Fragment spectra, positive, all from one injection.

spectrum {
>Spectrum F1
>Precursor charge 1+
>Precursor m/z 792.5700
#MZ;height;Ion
775.4598;2;
774.4958;13;
651.5341;4;
607.5593;100;
606.6037;20;
605.5236;14;C35H74O5P+ loss of C7H9NO5
521.4651;4;
507.4379;2;
385.3013;4;
183.9803;7;
}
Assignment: Best ion formula, uncertain: C42H83NO10P+. A better scan would help confirm this. Retention time: 25.7 min.

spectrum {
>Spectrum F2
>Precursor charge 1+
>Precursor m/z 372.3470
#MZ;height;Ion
372.3465;66;C22H46NO3+ precursor
270.2787;65;C17H36NO+ loss of C5H10O2
129.0909;100;C7H13O2+
}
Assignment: Best ion formula, uncertain: C22H46NO3+. Retention time: 25.8 min.

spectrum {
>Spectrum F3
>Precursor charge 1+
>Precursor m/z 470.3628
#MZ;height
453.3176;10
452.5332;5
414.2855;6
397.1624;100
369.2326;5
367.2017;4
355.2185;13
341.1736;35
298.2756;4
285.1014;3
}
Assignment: Best ion formula, uncertain: C30H48NO3+. A better scan would help confirm this. Some main peaks are unassigned, so the spectrum may be mixed. Retention time: 25.8 min.

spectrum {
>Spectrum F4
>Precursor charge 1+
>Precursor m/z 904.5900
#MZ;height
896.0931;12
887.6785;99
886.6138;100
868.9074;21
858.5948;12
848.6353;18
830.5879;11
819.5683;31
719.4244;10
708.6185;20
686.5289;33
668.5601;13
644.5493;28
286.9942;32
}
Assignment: Best ion formula, uncertain: C47H87NO13P+. Retention time: 25.9 min.

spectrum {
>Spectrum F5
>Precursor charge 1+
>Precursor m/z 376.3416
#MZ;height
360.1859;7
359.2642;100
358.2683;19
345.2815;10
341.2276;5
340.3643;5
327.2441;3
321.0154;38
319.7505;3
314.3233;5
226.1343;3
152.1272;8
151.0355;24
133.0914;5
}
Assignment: Best ion formula, uncertain: C21H46NO4+. A better scan would help confirm this. Some main peaks are unassigned, so the spectrum may be mixed. Retention time: 25.9 min.

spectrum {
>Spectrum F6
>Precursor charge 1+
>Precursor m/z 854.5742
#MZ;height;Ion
838.3268;6;
837.4921;40;
836.5712;56;
819.7537;23;
818.5570;14;C43H81NO11P+ loss of 2 H2O
794.6105;17;
767.5872;13;
720.5036;6;
669.6545;22;
655.5851;100;C40H79O6+ loss of C3H6NO7P
544.3376;78;
526.4247;8;C27H61NO6P+
286.9008;9;
184.0206;26;
}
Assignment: Best ion formula, uncertain: C43H85NO13P+. A better scan would help confirm this. Retention time: 25.9 min.

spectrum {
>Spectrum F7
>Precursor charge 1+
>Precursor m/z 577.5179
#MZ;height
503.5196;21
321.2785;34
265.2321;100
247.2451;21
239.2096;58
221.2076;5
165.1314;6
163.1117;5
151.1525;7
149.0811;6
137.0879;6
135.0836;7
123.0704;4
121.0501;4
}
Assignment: Best ion formula, uncertain: C37H69O4+. Retention time: 26.0 min.

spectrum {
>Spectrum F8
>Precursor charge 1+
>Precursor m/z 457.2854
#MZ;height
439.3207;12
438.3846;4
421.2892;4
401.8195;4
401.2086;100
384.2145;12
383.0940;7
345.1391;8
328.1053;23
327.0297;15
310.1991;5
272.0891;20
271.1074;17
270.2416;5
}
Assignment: Best ion formula, uncertain: C28H42O3P+. This ion alone may not settle the call. Retention time: 26.0 min.

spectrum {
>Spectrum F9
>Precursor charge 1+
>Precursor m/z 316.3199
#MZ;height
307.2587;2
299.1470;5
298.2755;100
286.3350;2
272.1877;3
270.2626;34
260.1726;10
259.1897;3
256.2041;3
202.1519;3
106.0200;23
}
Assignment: Best ion formula, uncertain: C19H42NO2+. Retention time: 26.1 min.

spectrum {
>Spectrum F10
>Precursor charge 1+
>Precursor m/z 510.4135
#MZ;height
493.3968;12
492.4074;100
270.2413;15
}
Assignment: Best ion formula, uncertain: C30H56NO5+. A better scan would help confirm this. Retention time: 26.1 min.

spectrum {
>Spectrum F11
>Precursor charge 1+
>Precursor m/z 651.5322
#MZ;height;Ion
367.2530;18;
341.3033;100;C21H41O3+
293.1938;10;
267.2127;10;
213.1379;8;
211.1139;8;
201.1287;7;
199.0941;7;
197.1019;7;
185.0953;8;C13H13O+
183.0782;8;
171.0702;9;
169.0740;8;
159.0902;8;
}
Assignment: Ion C43H71O4+, likely [M+H-H2O]+ of C43H72O5; structure open. Class: Glycerolipids. A better scan would help confirm this. Retention time: 26.1 min.

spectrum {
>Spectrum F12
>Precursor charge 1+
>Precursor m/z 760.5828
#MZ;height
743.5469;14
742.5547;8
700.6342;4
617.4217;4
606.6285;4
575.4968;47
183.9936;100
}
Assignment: Best ion formula, uncertain: C42H83NO8P+. A better scan would help confirm this. Retention time: 26.1 min.

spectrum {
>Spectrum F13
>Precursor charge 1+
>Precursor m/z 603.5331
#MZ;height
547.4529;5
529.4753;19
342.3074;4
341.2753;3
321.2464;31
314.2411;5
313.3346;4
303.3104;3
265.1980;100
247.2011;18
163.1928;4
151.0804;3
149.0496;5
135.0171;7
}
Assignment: Best ion formula, uncertain: C39H71O4+. Some main peaks are unassigned, so the spectrum may be mixed. Retention time: 26.1 min.

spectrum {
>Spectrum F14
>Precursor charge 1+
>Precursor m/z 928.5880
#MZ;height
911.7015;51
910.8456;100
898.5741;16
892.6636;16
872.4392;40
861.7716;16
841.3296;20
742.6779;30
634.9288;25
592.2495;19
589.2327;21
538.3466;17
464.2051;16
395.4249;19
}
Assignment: Best ion formula, uncertain: C49H87NO13P+. A better scan would help confirm this. Some main peaks are unassigned, so the spectrum may be mixed. Retention time: 26.1 min.

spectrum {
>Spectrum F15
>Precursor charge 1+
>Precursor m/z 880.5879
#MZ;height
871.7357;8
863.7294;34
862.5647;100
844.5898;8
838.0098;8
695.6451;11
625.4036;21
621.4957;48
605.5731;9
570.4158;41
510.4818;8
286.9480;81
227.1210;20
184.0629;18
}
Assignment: Best ion formula, uncertain: C45H87NO13P+. A better scan would help confirm this. Retention time: 26.2 min.

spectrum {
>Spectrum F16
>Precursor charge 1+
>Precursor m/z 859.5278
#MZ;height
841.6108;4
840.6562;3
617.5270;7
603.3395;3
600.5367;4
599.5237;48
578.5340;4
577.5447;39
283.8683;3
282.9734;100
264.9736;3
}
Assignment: Best ion formula, uncertain: C43H81NaO13P+. A better scan would help confirm this. Retention time: 26.2 min.

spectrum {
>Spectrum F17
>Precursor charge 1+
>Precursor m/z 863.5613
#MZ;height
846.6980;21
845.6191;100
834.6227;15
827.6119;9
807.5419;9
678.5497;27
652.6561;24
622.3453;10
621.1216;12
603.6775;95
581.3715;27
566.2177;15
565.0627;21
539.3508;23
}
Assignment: Best ion formula, uncertain: C45H84O13P+. A better scan would help confirm this. Some main peaks are unassigned, so the spectrum may be mixed. Retention time: 26.2 min.

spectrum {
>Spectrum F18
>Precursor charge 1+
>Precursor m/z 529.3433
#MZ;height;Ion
529.3433;3;C32H50O4P+ precursor
473.2812;32;C28H42O4P+ loss of C4H8
455.2701;3;
417.2182;100;C24H34O4P+ loss of C8H16
361.1559;21;C20H26O4P+ loss of C12H24
}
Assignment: Best ion formula, uncertain: C32H50O4P+. Retention time: 26.3 min.

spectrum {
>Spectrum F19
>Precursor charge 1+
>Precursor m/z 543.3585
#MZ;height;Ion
543.3596;26;C33H52O4P+ precursor
487.2967;99;C29H44O4P+ loss of C4H8
431.2340;100;C25H36O4P+ loss of C8H16
403.2385;2;
375.1717;8;C21H28O4P+ loss of C12H24
347.1766;9;C20H28O3P+ loss of C13H24O
281.1298;29;C15H22O3P+
225.0674;12;C11H14O3P+
}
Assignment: Ion C33H52O4P+, likely [M+H]+ of C33H51O4P; structure open. Retention time: 26.3 min.

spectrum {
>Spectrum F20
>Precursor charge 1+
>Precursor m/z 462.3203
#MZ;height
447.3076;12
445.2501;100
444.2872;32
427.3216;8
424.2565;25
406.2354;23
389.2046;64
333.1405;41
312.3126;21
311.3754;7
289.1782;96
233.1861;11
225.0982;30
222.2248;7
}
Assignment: Best ion formula, uncertain: C27H44NO5+. Some main peaks are unassigned, so the spectrum may be mixed. Retention time: 26.3 min.

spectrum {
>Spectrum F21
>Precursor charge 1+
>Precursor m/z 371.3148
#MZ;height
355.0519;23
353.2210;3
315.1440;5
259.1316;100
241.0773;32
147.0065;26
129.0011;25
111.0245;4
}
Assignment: The ion is C22H43O4+. A better scan would help confirm this. Some main peaks are unassigned, so the spectrum may be mixed. Retention time: 26.3 min.

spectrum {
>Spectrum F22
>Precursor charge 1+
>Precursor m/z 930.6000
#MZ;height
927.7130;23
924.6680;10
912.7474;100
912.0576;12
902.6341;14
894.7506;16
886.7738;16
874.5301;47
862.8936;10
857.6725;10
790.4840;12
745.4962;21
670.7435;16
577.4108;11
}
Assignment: Best ion formula, uncertain: C49H89NO13P+. This ion alone may not settle the call. Some main peaks are unassigned, so the spectrum may be mixed. Retention time: 26.4 min.

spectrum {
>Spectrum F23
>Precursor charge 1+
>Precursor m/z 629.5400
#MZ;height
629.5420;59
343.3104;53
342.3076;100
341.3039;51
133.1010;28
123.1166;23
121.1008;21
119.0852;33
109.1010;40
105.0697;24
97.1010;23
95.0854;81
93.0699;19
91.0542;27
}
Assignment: Best ion formula, uncertain: C41H71O4+. What was isolated is the M+2 isotope of that ion. Retention time: 26.5 min.

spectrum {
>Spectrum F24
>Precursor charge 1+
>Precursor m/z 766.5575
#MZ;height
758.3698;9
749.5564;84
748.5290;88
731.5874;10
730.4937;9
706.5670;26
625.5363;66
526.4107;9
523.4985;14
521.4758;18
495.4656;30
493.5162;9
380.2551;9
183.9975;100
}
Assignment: Best ion formula, uncertain: C40H81NO10P+. A better scan would help confirm this. Retention time: 26.6 min.

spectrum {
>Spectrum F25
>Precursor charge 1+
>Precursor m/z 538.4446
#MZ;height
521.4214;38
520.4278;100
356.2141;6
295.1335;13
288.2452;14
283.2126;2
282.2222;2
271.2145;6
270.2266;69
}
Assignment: Best ion formula, uncertain: C32H60NO5+. A better scan would help confirm this. Retention time: 26.6 min.

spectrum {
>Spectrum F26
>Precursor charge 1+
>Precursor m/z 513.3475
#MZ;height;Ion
513.3483;13;C32H50O3P+ precursor
457.2857;100;C28H42O3P+ loss of C4H8
401.2234;20;C24H34O3P+ loss of C8H16
}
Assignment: Best ion formula, uncertain: C32H50O3P+. Retention time: 26.7 min.
Ranked candidates for C32H49O3P [M+H]+: CC(C)COp1oc2c(C(C)(C)C)cc(C(C)(C)C)cc2c2cc(C(C)(C)C)cc(C(C)(C)C)c2o1 12%; CCCCOp1oc2c(C(C)(C)C)cc(C(C)(C)C)cc2c2cc(C(C)(C)C)cc(C(C)(C)C)c2o1 (in silico) 8%; CC(C)COp1oc2c(CC(C)C)cc(CC(C)C)cc2c2cc(CC(C)C)cc(CC(C)C)c2o1 4%; none of these 76%

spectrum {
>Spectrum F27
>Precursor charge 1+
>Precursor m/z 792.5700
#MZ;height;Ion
775.5143;5;
774.5268;32;
758.6635;4;
651.5732;9;
610.3453;5;
608.2609;2;
607.5586;100;
606.6166;21;C40H80NO2+ loss of C2H3O8P
605.5430;12;
549.5724;3;
521.4569;12;C33H61O4+
385.2358;5;
297.1304;9;
184.0010;26;C3H7NO6P+
}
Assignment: Probably PS 36:0, C42H82NO10P, as [M+H]+. Retention time: 26.7 min.

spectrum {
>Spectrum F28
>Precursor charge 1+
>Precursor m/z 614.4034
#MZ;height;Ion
385.2933;6;C22H41O5+
239.2367;3;
129.0544;23;C6H9O3+
123.1169;2;
111.0439;15;C6H7O2+
109.1012;3;
105.0697;3;
105.0333;15;C7H5O+
97.1011;3;
97.0283;2;
95.0854;5;C7H11+
95.0490;3;
91.0542;100;C7H7+
}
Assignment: Ion C36H56NO7+, likely [M+NH4]+ of C36H52O7; structure open. Retention time: 26.8 min.

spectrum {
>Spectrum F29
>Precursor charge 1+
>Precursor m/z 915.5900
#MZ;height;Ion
898.6287;3;
897.5095;27;
886.6299;4;
879.5850;4;
859.6408;5;
697.4080;3;
655.5484;100;C39H75O7+
654.5270;20;
653.5630;17;
639.3456;3;
563.3351;4;C28H52O9P+
371.2885;6;
370.3505;11;
369.2665;11;
}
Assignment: A weak lead: PI 40:4, C49H87O13P, [M+H]+. A better scan would help confirm this. Retention time: 27.0 min.

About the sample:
Sample origin: Homo sapiens
Instrument: LTQ Orbitrap Velos
Study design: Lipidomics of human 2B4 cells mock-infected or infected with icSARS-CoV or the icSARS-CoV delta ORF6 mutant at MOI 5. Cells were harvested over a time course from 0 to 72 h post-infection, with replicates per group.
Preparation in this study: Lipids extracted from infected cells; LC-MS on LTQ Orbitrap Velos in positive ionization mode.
Material: cells
Dose: MOI 5
Time: 36 h post-infection
Treatment: icSARS-CoV delta ORF6 mutant infection
Method: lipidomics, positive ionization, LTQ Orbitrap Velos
Strain: 2B4
Data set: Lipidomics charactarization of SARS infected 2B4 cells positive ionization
